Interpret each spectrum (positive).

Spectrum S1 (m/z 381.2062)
163.0317 = 0.11, 183.0781 = 0.17, 192.0398 = 0.10, 259.0965 = 0.16 [C15H15O4+], 271.0967 = 0.19 [C16H15O4+], 313.1434 = 1.00 [C19H21O4+ (loss of C5H8)], 314.1523 = 0.19 [C19H22O4+•], 371.1043 = 0.22, 379.1965 = 0.14, 381.2043 = 0.20 [C24H29O4+ (precursor)]
Which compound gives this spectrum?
Best ion formula, uncertain: C24H29O4+. (p = 0.55). Eluted at 8.4 min.

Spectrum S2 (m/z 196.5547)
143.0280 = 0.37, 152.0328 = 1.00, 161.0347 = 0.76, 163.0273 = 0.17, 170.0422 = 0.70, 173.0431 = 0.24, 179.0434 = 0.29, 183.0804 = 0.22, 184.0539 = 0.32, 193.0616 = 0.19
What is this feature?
Unknown. Eluted at 8.4 min.

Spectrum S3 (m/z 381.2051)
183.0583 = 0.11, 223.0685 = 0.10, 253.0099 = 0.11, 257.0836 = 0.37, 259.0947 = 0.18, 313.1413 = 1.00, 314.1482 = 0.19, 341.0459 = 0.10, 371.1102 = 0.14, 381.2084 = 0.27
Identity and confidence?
Best ion formula, uncertain: C24H29O4+. This scan alone may not settle the call. Eluted at 8.5 min.

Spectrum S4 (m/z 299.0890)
97.0993 = 0.13, 111.1190 = 0.14, 123.1061 = 0.14, 175.0393 = 1.00 [C10H7O3+], 175.1127 = 0.13, 186.0250 = 0.18, 213.0511 = 0.16 [C11H10NaO3+ (loss of C4H6O2)], 231.1007 = 0.92 [C14H15O3+ (loss of CHNaO2)], 232.9301 = 0.13, 287.0902 = 0.17
Best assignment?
Best ion formula, uncertain: C15H16NaO5+. This scan alone may not settle the call. (p = 0.73). Eluted at 8.5 min.

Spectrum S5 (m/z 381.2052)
165.8783 = 0.11, 253.1004 = 0.12, 257.0808 = 0.34 [C15H13O4+], 271.1020 = 0.17, 313.1439 = 1.00 [C19H21O4+ (loss of C5H8)], 314.1484 = 0.15, 331.0387 = 0.12, 333.0295 = 0.10, 340.2440 = 0.10, 381.2107 = 0.15
What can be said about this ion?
Best ion formula, uncertain: C24H29O4+. (p = 0.54). Eluted at 8.5 min.
Possible structures for C24H28O4 [M+H]+ (probability): Ponfolin, C=CC(C)(C)Oc1c2c(c(C(C)(C)C=C)c3oc(=O)ccc13)OC(C)(C)C=C2: 0.10; CC(C)=CCc1cc2c(O)c3c(c(CC=C(C)C)c2oc1=O)OC(C)(C)C=C3: 0.04; CC(C)=CCCC(C)=CCc1cc(C=Cc2cc(O)cc(O)c2)cc(O)c1O: 0.04; none of these: 0.82

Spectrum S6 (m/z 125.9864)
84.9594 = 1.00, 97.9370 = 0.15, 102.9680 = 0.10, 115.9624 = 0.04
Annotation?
Likely calcium adduct ion: CaC3H4NO2+. (p = 0.74). Eluted at 8.5 min.

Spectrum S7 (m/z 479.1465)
137.0443 = 0.06 [C4H9O5+], 158.9229 = 0.06, 169.0881 = 0.07, 251.0680 = 1.00 [C14H12NaO3+], 251.1323 = 0.06, 252.0764 = 0.14 [C14H13NaO3+•], 269.0503 = 0.09, 269.0786 = 0.11 [C14H14NaO4+], 351.0653 = 0.08, 401.2686 = 0.06
What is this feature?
Best ion formula, uncertain: C28H24NaO6+. This scan alone may not settle the call. (p = 0.78). Eluted at 8.5 min.

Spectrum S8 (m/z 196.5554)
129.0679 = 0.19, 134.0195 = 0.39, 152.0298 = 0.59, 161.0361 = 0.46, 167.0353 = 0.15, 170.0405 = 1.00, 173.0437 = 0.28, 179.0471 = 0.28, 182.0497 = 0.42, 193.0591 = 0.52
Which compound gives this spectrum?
Not annotated. Eluted at 8.6 min.

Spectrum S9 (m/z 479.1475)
249.1822 = 0.07, 251.0701 = 1.00 [C16H11O3+], 252.0715 = 0.29, 257.0738 = 0.08, 267.0730 = 0.06, 269.0803 = 0.12 [C16H13O4+], 285.0399 = 0.10 [C15H9O6+], 421.9697 = 0.07, 435.0404 = 0.09, 452.0065 = 0.07
What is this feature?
Best ion formula, uncertain: C28H24NaO6+. This scan alone may not settle the call. (p = 0.77). Eluted at 8.6 min.

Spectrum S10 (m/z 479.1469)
95.0848 = 0.10 [C7H11+], 157.0130 = 0.09 [C6H5O5+], 234.0414 = 0.12, 236.9801 = 0.10, 251.0682 = 1.00 [C14H12NaO3+], 252.0699 = 0.15, 293.0739 = 0.10, 305.2075 = 0.09, 351.0792 = 0.09, 457.1171 = 0.10
Best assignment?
Best ion formula, uncertain: C28H24NaO6+. This scan alone may not settle the call. (p = 0.90). Eluted at 8.6 min.

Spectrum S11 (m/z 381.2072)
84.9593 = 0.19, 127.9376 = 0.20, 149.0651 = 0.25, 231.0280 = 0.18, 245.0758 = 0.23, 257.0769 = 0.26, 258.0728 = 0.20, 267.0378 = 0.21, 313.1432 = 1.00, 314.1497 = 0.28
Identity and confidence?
Precursor loses C5H8 to 313.1432. Eluted at 8.6 min.

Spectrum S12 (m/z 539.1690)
90.9785 = 0.03, 154.9418 = 0.04, 211.0972 = 0.04 [C11H15O4+], 281.0786 = 1.00 [C15H14NaO4+], 282.0796 = 0.12, 299.0897 = 0.21, 331.0485 = 0.04, 405.0131 = 0.04, 435.1527 = 0.05, 507.5031 = 0.07
What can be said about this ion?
Best ion formula, uncertain: C30H28NaO8+. (p = 0.85). Eluted at 8.7 min.

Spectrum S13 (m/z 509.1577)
251.0688 = 0.38, 252.0736 = 0.10, 265.0781 = 0.07, 269.0761 = 0.10, 281.0784 = 1.00 [C15H14NaO4+], 282.0842 = 0.20, 299.0905 = 0.16 [C17H15O5+], 482.4325 = 0.04, 507.1902 = 0.05, 507.2505 = 0.04
What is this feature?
C29H26NaO7+; most likely C29H26O7 as [M+Na]+. No structure assigned. This scan alone may not settle the call. (p = 0.85). Eluted at 8.7 min.

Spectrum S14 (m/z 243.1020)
131.0482 = 0.23 [C9H7O+], 155.0839 = 0.05, 159.0451 = 0.06, 173.0629 = 0.06, 187.0374 = 0.10, 189.0547 = 0.66 [C11H9O3+ (loss of C4H6)], 201.0604 = 0.06, 213.0536 = 0.07 [C13H9O3+ (loss of C2H6)], 219.0773 = 0.12, 243.1021 = 1.00 [C15H15O3+ (precursor)]
Best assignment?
Ion formula C15H15O3+; adduct and structure open. Class: Coumarins and derivatives. (p = 0.99). Eluted at 8.7 min.
Possible structures for C15H16O4 [M+H-H2O]+ (probability): Auraptenol, C=C(C)C(O)Cc1c(OC)ccc2ccc(=O)oc12: 0.20; Micromarin F, COc1ccc2ccc(=O)oc2c1CC=C(C)CO: 0.09; Isomeranzin, COc1ccc2ccc(=O)oc2c1CC(=O)C(C)C: 0.03; none of these: 0.68

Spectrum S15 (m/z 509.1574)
251.0336 = 0.06, 251.0686 = 0.45 [C14H12NaO3+], 265.0897 = 0.08, 269.0743 = 0.10, 270.0802 = 0.07, 281.0801 = 1.00 [C17H13O4+], 282.0818 = 0.16, 299.0897 = 0.15, 327.0045 = 0.05, 393.6835 = 0.06
Best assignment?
C29H26NaO7+; most likely C29H26O7 as [M+Na]+. No structure assigned. This scan alone may not settle the call. (p = 0.86). Eluted at 8.7 min.

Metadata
MS platform: maXis 4G
Run type: blank
Method: maXis 4G LC-MS
Dataset: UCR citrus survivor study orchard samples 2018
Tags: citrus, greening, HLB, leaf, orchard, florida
